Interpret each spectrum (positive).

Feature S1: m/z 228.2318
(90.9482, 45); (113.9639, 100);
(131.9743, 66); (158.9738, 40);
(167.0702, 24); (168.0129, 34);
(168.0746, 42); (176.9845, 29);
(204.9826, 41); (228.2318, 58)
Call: Tentative composition C14H30NO+. A better scan would help confirm this. Some main peaks are unassigned, so the spectrum may be mixed. RT 0.5 min.

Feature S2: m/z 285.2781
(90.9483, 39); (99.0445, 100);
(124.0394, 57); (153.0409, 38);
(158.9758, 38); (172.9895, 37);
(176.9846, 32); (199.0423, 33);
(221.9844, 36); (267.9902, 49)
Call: Tentative composition C18H37O2+. Some main peaks are unassigned, so the spectrum may be mixed. RT 0.5 min.

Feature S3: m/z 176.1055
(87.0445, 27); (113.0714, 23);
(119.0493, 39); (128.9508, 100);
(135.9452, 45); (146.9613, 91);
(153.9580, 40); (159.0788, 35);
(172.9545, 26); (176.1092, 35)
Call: Mass differences fit NH3 to 159.0788. RT 0.5 min.

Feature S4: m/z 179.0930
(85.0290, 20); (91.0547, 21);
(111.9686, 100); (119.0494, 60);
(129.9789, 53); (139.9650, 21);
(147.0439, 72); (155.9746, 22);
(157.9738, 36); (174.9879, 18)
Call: Tentative composition C8H11N4O+. A better scan would help confirm this. Some main peaks are unassigned, so the spectrum may be mixed. RT 0.5 min.

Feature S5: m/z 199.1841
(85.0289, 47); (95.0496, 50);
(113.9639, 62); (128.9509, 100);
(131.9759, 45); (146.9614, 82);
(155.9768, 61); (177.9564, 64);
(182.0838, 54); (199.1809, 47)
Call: Not annotated. RT 0.5 min.

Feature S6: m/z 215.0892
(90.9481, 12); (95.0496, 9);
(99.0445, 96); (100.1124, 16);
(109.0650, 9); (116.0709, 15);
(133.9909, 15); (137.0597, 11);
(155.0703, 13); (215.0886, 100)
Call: Tentative composition C8H16NaO5+. The call may need more than this one scan. RT 0.5 min.

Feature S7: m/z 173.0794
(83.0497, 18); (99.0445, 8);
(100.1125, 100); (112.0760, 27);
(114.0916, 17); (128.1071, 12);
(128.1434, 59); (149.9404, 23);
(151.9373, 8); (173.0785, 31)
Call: Low-mass fragments fit 112.0760 C6H10NO+, 99.0445 C5H7O2+, 83.0497 C5H7O+. RT 0.5 min.

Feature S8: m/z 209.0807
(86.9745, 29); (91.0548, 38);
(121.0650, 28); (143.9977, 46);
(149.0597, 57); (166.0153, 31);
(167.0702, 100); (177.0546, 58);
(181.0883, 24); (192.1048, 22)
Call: Mass differences fit CH4O to 177.0546, C2H2O to 167.0702, C2H4O2 to 149.0597. Composition C11H13O4+; not identified further. RT 0.5 min.

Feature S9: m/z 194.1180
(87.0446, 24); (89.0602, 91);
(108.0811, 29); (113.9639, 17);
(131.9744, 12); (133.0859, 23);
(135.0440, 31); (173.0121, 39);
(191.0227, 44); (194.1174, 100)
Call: Mass differences fit C3H9N to 135.0440. Tentative composition C11H16NO2+. RT 0.5 min.

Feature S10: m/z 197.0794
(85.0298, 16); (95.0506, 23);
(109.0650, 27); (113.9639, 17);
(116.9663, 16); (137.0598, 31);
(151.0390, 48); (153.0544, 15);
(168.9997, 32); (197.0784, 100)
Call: Low-mass fragments fit 153.0544 C8H9O3+, 109.0650 C7H9O+. RT 0.5 min.

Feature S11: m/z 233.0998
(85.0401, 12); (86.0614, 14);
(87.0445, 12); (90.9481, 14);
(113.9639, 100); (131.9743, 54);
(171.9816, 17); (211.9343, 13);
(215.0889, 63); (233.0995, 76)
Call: Mass differences fit H2O to 215.0889. Low-mass fragments fit 85.0401 C3H5N2O+. RT 0.5 min.

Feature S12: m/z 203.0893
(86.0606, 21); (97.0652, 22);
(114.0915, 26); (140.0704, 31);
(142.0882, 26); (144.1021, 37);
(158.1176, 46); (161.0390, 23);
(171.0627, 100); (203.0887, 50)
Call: Mass differences fit CH4O to 171.0627. Tentative composition C9H15O5+. Some main peaks are unassigned, so the spectrum may be mixed. RT 0.6 min.

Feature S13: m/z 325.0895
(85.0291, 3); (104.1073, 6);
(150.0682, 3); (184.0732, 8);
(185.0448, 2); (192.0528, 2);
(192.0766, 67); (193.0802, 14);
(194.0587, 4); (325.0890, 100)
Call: Tentative composition C13H18NaO8+. RT 0.6 min.

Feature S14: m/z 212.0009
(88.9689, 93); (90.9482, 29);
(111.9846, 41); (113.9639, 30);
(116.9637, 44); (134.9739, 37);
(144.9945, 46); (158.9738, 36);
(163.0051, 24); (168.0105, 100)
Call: Reads as iron adduct ion (FeC7H10NO3+). RT 0.6 min.

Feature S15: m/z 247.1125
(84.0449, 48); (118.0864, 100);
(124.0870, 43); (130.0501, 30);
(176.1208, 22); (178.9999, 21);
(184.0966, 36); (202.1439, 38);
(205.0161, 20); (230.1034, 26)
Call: Low-mass fragments fit 130.0501 C5H8NO3+, 118.0864 C5H12NO2+, 84.0449 C4H6NO+. Commonly read as 84.0449 (glutamate or glutamine fragment), though other structures fit. RT 0.6 min.

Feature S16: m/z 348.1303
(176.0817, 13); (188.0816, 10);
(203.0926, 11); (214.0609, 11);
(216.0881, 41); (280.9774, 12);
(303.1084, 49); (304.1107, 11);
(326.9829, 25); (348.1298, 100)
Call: Mass differences fit CH3NO to 303.1084, C5H8O4 to 216.0881. [M+H]+ of C15H17N5O5; probably Kinetin Riboside, OCC1OC(n2cnc3c(NCc4ccco4)ncnc32)C(O)C1O or a near isomer. A better scan would help confirm this. RT 0.6 min.
Ranked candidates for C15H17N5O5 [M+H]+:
- Kinetin Riboside, OCC1OC(n2cnc3c(NCc4ccco4)ncnc32)C(O)C1O 0.38
- not listed 0.62

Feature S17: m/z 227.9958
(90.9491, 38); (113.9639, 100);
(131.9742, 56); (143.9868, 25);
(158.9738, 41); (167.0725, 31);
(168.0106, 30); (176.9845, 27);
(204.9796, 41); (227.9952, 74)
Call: Reads as iron adduct ion (FeC7H10NO4+). RT 0.6 min.

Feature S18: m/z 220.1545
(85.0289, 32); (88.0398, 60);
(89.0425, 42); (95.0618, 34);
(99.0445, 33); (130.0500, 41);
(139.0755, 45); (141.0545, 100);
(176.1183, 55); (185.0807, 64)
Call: Tentative composition C10H22NO4+. A better scan would help confirm this. Some main peaks are unassigned, so the spectrum may be mixed. RT 0.6 min.

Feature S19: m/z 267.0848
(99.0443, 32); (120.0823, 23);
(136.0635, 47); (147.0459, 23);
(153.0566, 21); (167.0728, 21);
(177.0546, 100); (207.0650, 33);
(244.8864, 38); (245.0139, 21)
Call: Mass differences fit C2H4O2 to 207.0650. Low-mass fragments fit 99.0443 C5H7O2+. RT 0.6 min.

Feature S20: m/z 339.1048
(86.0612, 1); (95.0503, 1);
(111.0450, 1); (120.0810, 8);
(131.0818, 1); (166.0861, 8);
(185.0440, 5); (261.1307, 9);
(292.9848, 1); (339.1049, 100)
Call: Low-mass fragments fit 131.0818 C5H11N2O2+, 120.0810 C8H10N+. Commonly read as 120.0810 (phenylalanine immonium), though other structures fit. RT 0.6 min.

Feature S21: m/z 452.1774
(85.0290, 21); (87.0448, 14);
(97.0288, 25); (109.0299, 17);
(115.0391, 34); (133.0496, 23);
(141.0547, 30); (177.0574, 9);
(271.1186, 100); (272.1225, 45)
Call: Tentatively COc1cc(OC2OC(COC3OCC(O)(CO)C3O)C(O)C(O)C2O)ccc1O or a related isomer (C18H26O12, [M+NH4]+). RT 0.6 min.

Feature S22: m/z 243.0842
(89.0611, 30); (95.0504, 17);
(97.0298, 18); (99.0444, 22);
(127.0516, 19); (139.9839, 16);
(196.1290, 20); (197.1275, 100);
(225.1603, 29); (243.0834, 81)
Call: Tentative composition C9H16NaO6+. This ion alone may not settle the call. RT 0.6 min.

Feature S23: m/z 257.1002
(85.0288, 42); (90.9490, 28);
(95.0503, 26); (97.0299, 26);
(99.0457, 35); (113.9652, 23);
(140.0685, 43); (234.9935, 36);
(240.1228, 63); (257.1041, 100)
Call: Low-mass fragments fit 85.0288 C4H5O2+. RT 0.6 min.

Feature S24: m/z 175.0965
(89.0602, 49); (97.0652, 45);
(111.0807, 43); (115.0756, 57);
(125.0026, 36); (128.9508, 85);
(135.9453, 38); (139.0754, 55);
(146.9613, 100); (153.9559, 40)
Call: Mass differences fit 2 H2O to 139.0754, C2H4O2 to 115.0756, CH2O2 + H2O to 111.0807. Ion C8H15O4+, likely [M+H]+ of C8H14O4; structure open. Some main peaks are unassigned, so the spectrum may be mixed. RT 0.6 min.

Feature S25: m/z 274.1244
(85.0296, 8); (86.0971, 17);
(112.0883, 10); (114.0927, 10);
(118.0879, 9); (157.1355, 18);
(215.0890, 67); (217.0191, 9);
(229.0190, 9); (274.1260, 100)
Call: Low-mass fragments fit 86.0971 C5H12N+. Commonly read as 86.0971 (leucine or isoleucine immonium), though other structures fit. RT 0.6 min.

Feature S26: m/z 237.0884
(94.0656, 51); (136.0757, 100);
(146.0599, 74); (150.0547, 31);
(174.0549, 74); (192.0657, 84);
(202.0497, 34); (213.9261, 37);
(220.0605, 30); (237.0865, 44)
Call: Reads as calcium adduct ion (CaC7H19NO5+). RT 0.6 min.

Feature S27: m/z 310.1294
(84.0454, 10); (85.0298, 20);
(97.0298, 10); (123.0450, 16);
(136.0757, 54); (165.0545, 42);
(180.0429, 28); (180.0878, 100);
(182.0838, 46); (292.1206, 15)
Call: Tentative composition C15H20NO6+. A better scan would help confirm this. RT 0.6 min.

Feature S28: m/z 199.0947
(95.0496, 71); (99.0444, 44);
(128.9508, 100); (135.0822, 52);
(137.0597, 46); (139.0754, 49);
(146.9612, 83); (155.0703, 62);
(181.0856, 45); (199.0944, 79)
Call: Mass differences fit H2O to 181.0856. Low-mass fragments fit 155.0703 C8H11O3+. RT 0.6 min.

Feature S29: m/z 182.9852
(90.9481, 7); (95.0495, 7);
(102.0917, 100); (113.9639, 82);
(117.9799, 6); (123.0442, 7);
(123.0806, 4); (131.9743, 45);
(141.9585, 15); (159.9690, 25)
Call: Reads as iron adduct ion (FeC5H7N2O2+). RT 0.7 min.

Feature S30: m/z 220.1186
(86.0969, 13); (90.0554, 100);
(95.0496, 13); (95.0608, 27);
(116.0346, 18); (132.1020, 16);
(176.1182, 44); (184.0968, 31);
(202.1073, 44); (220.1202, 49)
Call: Mass differences fit H2O to 202.1073, 2 H2O to 184.0968. [M+H]+ of C9H17NO5; best candidate, uncertain: pantothenic acid, CC(C)(CO)C(O)C(=O)NCCC(=O)O. RT 0.7 min.
Ranked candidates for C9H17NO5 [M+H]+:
- pantothenic acid, CC(C)(CO)C(O)C(=O)NCCC(=O)O 0.53
- 3-[(3,5-dihydroxy-3-methylpentanoyl)amino]propanoic acid, CC(O)(CCO)CC(=O)NCCC(=O)O 0.09
- 3-[(2,4-dihydroxy-4-methylpentanoyl)amino]propanoic acid, CC(C)(O)CC(O)C(=O)NCCC(=O)O 0.06
- not listed 0.32

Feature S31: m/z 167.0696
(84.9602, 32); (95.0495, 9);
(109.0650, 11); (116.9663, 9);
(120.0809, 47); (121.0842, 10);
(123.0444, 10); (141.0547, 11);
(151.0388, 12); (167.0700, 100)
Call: Low-mass fragments fit 141.0547 C7H9O3+, 123.0444 C7H7O2+, 109.0650 C7H9O+, 95.0495 C6H7O+. RT 0.7 min.

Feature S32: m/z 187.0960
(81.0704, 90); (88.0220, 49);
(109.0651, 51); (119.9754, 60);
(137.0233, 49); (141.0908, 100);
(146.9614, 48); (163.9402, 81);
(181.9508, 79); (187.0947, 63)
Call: Mass differences fit CH2O2 to 141.0908. Low-mass fragments fit 141.0908 C8H13O2+, 109.0651 C7H9O+, 81.0704 C6H9+. RT 0.7 min.

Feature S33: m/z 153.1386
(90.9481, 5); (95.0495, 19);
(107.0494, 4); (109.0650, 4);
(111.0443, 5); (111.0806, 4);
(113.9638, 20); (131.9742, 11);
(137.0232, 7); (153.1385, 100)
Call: Tentative composition C9H17N2+. This ion alone may not settle the call. RT 0.7 min.

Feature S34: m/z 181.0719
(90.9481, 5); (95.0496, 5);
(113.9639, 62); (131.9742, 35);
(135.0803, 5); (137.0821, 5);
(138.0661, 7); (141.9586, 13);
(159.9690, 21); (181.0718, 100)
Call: Mass differences fit HNCO to 138.0661. Tentative composition C7H9N4O2+. Some main peaks are unassigned, so the spectrum may be mixed. RT 0.7 min.

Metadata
Listed for the study as a whole: Homo sapiens, environmental samples
Mass spectrometer: Orbitrap (Q-Exactive)
Preparation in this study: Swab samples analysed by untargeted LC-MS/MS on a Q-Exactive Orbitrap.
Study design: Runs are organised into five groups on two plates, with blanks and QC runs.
Sample metadata: material: swab
Repository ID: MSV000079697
